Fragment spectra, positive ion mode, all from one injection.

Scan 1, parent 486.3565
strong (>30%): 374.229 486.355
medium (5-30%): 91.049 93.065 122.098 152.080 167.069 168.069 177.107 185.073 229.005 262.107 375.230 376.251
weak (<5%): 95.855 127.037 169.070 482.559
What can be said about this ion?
Ion formula probably C28H49NNaO4+. This ion alone may not settle the call. Elutes at 593 s.

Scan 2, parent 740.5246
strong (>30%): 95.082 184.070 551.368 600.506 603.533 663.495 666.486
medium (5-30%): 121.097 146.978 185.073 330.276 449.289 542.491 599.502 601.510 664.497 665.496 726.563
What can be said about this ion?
Ion formula probably C41H75NO8P+. Elutes at 601 s.

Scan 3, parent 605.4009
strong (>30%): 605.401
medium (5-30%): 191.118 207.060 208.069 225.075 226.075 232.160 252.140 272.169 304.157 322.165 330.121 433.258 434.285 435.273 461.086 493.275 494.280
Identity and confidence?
Ion formula probably C33H58NaO8+. A better scan would help confirm this. Elutes at 615 s.

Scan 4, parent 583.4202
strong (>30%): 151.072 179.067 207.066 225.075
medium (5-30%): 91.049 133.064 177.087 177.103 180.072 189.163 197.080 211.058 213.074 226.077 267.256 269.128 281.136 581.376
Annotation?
Ion formula probably C33H59O8+. This ion alone may not settle the call. Elutes at 617 s.
Peak assignments: m/z 133.064 C9H9O+; m/z 189.163 C14H21+; m/z 197.080 C10H13O4+; m/z 207.066 C11H11O4+; m/z 211.058 C10H11O5+; m/z 213.074 C10H13O5+; m/z 225.075 C11H13O5+; m/z 281.136 C15H21O5+

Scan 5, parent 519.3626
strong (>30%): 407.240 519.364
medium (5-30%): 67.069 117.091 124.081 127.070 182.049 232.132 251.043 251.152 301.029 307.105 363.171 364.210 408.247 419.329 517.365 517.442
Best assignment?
Ion formula probably C29H52NaO6+. A better scan would help confirm this. Some main peaks are unassigned, so the spectrum may be mixed. Elutes at 625 s.

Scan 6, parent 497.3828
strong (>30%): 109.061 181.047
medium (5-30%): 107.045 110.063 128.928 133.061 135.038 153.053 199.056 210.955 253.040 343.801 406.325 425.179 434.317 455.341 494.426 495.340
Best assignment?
Ion formula probably C29H53O6+. This ion alone may not settle the call. Some main peaks are unassigned, so the spectrum may be mixed. Elutes at 628 s.

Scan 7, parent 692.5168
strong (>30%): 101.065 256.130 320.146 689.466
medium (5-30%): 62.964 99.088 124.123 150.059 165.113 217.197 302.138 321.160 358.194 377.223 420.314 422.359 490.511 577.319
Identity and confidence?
Ion formula probably C37H75NO8P+. A better scan would help confirm this. Elutes at 633 s.
Peak assignments: m/z 165.113 C7H17O4+; m/z 256.130 C9H23NO5P+; m/z 422.359 C26H48NO3+

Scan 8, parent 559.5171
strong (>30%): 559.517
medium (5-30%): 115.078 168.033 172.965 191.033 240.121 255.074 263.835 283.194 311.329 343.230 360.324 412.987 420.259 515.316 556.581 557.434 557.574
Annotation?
Ion formula probably C34H68N2NaO2+. This ion alone may not settle the call. Elutes at 641 s.

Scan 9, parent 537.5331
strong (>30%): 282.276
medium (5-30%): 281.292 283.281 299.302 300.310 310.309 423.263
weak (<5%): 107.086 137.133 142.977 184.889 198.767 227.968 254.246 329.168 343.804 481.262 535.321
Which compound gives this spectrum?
Tentatively N-[2-(hexadecanoylamino)ethyl]hexadecanamide, CCCCCCCCCCCCCCCC(=O)NCCNC(=O)CCCCCCCCCCCCCCC or a related isomer (C34H68N2O2, [M+H]+). Class: Fatty Acyls. Elutes at 646 s.
Peak assignments: m/z 254.246 C16H32NO+; m/z 281.292 C18H37N2+; m/z 282.276 C18H36NO+; m/z 299.302 C18H39N2O+; m/z 310.309 C20H40NO+
Ranked candidates for C34H68N2O2 [M+H]+: N-[2-(hexadecanoylamino)ethyl]hexadecanamide, CCCCCCCCCCCCCCCC(=O)NCCNC(=O)CCCCCCCCCCCCCCC: 0.63; other: 0.37

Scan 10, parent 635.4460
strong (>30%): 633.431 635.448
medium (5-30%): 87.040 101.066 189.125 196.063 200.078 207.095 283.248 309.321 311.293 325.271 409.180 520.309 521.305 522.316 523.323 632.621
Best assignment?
Ion formula probably C35H64NaO8+. This ion alone may not settle the call. Elutes at 653 s.

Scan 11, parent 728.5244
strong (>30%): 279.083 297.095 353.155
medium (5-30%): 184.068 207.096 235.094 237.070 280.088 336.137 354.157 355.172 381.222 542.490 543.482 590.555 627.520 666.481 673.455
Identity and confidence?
Ion formula probably C40H75NO8P+. Elutes at 654 s.

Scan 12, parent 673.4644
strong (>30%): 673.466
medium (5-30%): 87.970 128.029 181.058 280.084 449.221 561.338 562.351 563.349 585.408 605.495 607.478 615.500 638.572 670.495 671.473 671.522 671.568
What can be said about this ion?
Ion formula probably C40H65O8+. A better scan would help confirm this. Elutes at 657 s.

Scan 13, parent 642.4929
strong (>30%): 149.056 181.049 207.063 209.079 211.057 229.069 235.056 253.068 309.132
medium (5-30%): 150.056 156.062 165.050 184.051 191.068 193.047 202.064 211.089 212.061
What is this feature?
Ion formula probably C36H68NO8+. A better scan would help confirm this. Elutes at 664 s.

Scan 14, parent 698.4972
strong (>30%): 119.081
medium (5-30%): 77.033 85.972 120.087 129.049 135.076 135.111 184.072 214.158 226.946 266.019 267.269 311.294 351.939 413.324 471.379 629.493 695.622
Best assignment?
Small ions: 135.111 C5H15N2O2+. Elutes at 676 s.

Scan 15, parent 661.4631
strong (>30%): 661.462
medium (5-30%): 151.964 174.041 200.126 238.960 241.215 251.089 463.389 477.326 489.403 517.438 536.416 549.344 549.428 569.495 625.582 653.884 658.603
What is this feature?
Ion formula probably C37H66NaO8+. This ion alone may not settle the call. Elutes at 676 s.

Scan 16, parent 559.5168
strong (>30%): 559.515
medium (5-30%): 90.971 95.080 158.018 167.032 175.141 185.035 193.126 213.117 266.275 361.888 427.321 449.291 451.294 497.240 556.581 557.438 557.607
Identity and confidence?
Ion formula C34H68N2NaO2+; adduct and structure open. This ion alone may not settle the call. Some main peaks are unassigned, so the spectrum may be mixed. Elutes at 679 s.

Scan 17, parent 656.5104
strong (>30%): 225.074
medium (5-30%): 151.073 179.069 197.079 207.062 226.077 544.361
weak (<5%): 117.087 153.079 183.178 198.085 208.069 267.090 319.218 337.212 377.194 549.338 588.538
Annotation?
Ion formula probably C37H70NO8+. This spectrum alone may not be enough to confirm it. Elutes at 681 s.
Peak assignments: m/z 179.069 C10H11O3+; m/z 197.079 C10H13O4+; m/z 225.074 C11H13O5+

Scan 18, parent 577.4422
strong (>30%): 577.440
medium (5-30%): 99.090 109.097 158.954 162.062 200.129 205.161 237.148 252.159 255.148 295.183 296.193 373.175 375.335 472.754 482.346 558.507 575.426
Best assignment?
Ion formula probably C35H61O6+. A better scan would help confirm this. Some main peaks are unassigned, so the spectrum may be mixed. Elutes at 682 s.

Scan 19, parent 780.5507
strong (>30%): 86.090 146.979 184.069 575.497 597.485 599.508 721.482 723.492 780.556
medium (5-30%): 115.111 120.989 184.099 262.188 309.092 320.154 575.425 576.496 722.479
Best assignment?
Ion formula C42H80NNaO8P+; adduct and structure open. Elutes at 698 s.
Peak assignments: m/z 115.111 C7H15O+; m/z 120.989 C4H2NaO3+; m/z 599.508 C34H73NaO4P+ (C8H7NO4 lost); m/z 721.482 C39H71NaO8P+ (C3H9N lost); m/z 723.492 C39H73NaO8P+ (C3H7N lost); m/z 780.556 precursor

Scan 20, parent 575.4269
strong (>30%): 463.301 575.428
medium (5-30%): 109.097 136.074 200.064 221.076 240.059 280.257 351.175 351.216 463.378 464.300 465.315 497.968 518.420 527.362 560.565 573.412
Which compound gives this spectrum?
Ion formula probably C33H60NaO6+. Elutes at 702 s.
Peak assignments: m/z 221.076 C10H14NaO4+; m/z 351.175 C17H28NaO6+; m/z 351.216 C20H31O5+; m/z 463.301 C25H44NaO6+ (C8H16 lost); m/z 465.315 C25H46NaO6+ (C8H14 lost); m/z 575.428 precursor

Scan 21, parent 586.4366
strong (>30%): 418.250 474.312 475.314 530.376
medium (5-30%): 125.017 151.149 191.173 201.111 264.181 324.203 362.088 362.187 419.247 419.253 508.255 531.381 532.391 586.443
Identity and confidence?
Ion formula probably C38H56N3O2+. Elutes at 708 s.
Peak assignments: m/z 362.187 C22H24N3O2+; m/z 418.250 C26H32N3O2+ (C12H24 lost); m/z 474.312 C30H40N3O2+ (C8H16 lost); m/z 530.376 C34H48N3O2+ (C4H8 lost); m/z 532.391 C34H50N3O2+ (C4H6 lost)

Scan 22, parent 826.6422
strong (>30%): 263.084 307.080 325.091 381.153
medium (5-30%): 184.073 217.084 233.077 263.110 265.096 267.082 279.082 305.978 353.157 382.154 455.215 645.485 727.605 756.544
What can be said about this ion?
Unknown. Elutes at 713 s.

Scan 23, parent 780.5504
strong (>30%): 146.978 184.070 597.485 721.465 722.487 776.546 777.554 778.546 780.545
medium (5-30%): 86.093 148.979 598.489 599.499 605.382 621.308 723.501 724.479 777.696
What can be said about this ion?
Ion formula probably C42H80NNaO8P+. Elutes at 718 s.

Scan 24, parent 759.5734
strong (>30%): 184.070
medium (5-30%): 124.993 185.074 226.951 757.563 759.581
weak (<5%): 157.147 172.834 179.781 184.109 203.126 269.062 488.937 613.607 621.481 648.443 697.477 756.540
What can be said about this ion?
Ion formula C42H81NO8P+; adduct and structure open. What was isolated is the M+1 isotope of that ion. Elutes at 729 s.

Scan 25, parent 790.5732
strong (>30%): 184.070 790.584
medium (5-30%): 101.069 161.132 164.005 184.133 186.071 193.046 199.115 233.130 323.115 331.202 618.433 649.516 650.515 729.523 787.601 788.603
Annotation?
Ion formula probably C46H81NO7P+. Elutes at 731 s.

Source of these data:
Organism listed for the study: Homo sapiens
MS platform: maXis
Preparation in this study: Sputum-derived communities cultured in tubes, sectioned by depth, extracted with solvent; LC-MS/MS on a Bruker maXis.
Sample metadata: material: sputum culture section
Data set: 3D WinCF Tubes
